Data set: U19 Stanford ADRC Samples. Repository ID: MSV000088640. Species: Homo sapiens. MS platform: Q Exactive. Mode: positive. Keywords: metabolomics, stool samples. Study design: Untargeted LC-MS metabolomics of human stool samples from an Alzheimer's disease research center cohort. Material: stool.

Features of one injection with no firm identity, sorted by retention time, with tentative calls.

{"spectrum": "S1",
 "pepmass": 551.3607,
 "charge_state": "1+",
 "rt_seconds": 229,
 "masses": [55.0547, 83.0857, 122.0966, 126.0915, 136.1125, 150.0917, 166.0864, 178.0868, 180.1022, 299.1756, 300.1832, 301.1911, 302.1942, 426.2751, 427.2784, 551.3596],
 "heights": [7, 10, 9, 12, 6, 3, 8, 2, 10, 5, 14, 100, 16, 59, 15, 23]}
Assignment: Best ion formula, uncertain: C32H47N4O4+. (p = 0.50).
Peak assignments: 55.0547 C4H7+ | 83.0857 C6H11+ | 122.0966 C8H12N+ | 126.0915 C7H12NO+ | 136.1125 C9H14N+ | 166.0864 C9H12NO2+ | 180.1022 C10H14NO2+ | 299.1756 C18H23N2O2+ | 300.1832 C18H24N2O2+• | 301.1911 C18H25N2O2+ | 426.2751 C25H36N3O3+ | 551.3596 C32H47N4O4+ precursor

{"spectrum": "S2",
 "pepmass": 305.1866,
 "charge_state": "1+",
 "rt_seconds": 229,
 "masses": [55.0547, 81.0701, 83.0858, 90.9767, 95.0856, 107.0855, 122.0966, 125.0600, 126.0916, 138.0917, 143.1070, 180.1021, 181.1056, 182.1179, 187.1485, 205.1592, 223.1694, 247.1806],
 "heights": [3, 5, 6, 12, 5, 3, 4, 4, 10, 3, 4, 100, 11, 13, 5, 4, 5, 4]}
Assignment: Fragments with one fitting formula: 126.0916 C7H12NO+, 83.0858 C6H11+. Formula candidates: C17H25N2O3+ (87% of fragment height).

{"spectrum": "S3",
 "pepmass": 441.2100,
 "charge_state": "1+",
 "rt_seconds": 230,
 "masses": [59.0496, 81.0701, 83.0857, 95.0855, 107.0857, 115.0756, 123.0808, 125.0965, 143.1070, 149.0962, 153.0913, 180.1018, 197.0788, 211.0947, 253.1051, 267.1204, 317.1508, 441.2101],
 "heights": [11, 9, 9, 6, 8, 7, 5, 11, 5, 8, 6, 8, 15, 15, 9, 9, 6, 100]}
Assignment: Ion C20H34NaO9+, likely [M+Na]+ of C20H34O9; structure open. (p = 0.89).
Peak assignments: 59.0496 C3H7O+ | 81.0701 C6H9+ | 83.0857 C6H11+ | 95.0855 C7H11+ | 107.0857 C8H11+ | 115.0756 C6H11O2+ | 123.0808 C8H11O+ | 125.0965 C8H13O+ | 143.1070 C8H15O2+ | 149.0962 C10H13O+ | 153.0913 C9H13O2+ | 197.0788 C8H14NaO4+ | 211.0947 C9H16NaO4+ | 253.1051 C11H18NaO5+ | 267.1204 C12H20NaO5+ | 441.2101 C20H34NaO9+ precursor

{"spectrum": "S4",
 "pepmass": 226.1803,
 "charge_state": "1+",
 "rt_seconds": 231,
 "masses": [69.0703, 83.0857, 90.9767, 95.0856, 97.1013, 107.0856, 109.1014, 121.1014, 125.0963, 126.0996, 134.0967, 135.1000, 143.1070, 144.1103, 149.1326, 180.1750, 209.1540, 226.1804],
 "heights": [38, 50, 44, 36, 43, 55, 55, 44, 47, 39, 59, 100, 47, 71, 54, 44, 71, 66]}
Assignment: Best ion formula, uncertain: C13H24NO2+. (p = 0.86).
Peak assignments: 69.0703 C5H9+ | 83.0857 C6H11+ | 95.0856 C7H11+ | 97.1013 C7H13+ | 107.0856 C8H11+ | 109.1014 C8H13+ | 121.1014 C9H13+ | 125.0963 C8H13O+ | 143.1070 C8H15O2+ (C5H9N lost) | 149.1326 C11H17+ (C2H7NO2 lost) | 180.1750 C12H22N+ (CH2O2 lost) | 209.1540 C13H21O2+ (NH3 lost) | 226.1804 C13H24NO2+ precursor

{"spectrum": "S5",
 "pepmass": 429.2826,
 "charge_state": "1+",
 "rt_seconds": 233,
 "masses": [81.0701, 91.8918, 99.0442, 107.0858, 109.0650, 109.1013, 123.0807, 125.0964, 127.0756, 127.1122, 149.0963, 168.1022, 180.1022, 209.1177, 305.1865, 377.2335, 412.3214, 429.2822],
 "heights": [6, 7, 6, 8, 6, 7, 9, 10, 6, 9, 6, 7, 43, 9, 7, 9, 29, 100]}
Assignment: Best ion formula, uncertain: C21H42NaO7+. This ion alone may not settle the call. (p = 0.72).
Peak assignments: 81.0701 C6H9+ | 99.0442 C5H7O2+ | 107.0858 C8H11+ | 109.0650 C7H9O+ | 109.1013 C8H13+ | 123.0807 C8H11O+ | 125.0964 C8H13O+ | 127.0756 C7H11O2+ | 127.1122 C8H15O+ | 149.0963 C10H13O+ | 209.1177 C12H17O3+ | 429.2822 C21H42NaO7+ precursor

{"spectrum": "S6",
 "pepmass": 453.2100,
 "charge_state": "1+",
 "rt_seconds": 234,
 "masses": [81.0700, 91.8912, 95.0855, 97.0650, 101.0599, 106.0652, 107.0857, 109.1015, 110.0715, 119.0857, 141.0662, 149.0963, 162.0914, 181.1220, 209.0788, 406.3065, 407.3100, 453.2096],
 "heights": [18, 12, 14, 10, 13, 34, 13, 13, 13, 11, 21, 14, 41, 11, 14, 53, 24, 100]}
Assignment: Fragments with one fitting formula: 141.0662 C6H9N2O2+, 119.0857 C9H11+, 109.1015 C8H13+, 107.0857 C8H11+, 106.0652 C7H8N+, 101.0599 C5H9O2+, 95.0855 C7H11+, 81.0700 C6H9+.

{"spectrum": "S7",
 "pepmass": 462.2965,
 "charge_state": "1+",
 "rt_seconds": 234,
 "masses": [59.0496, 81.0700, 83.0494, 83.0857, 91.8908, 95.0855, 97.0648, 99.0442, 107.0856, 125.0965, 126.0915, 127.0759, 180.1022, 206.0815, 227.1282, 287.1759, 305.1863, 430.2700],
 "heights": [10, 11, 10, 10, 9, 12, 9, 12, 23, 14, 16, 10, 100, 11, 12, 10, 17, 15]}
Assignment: Losses from the precursor: CH4O to 430.2700. Fragments with one fitting formula: 127.0759 C7H11O2+, 125.0965 C8H13O+, 107.0856 C8H11+, 95.0855 C7H11+, 83.0857 C6H11+, 83.0494 C5H7O+, 81.0700 C6H9+, 59.0496 C3H7O+. Formula candidates: C25H40N3O5+ (96% of fragment height); C23H45NO6P+ (96% of fragment height).

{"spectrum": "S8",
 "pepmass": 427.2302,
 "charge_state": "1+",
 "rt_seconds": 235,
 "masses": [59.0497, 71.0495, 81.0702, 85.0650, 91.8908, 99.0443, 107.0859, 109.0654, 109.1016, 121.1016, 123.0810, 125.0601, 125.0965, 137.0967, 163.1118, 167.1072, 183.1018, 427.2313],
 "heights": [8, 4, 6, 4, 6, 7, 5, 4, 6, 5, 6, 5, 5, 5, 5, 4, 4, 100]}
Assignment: Best ion formula, uncertain: C20H36NaO8+. This scan alone may not settle the call. (p = 0.73).
Peak assignments: 59.0497 C3H7O+ | 71.0495 C4H7O+ | 81.0702 C6H9+ | 85.0650 C5H9O+ | 99.0443 C5H7O2+ | 107.0859 C8H11+ | 109.0654 C7H9O+ | 109.1016 C8H13+ | 121.1016 C9H13+ | 123.0810 C8H11O+ | 125.0601 C7H9O2+ | 125.0965 C8H13O+ | 137.0967 C9H13O+ | 163.1118 C11H15O+ | 167.1072 C10H15O2+ | 183.1018 C10H15O3+ | 427.2313 C20H36NaO8+ precursor
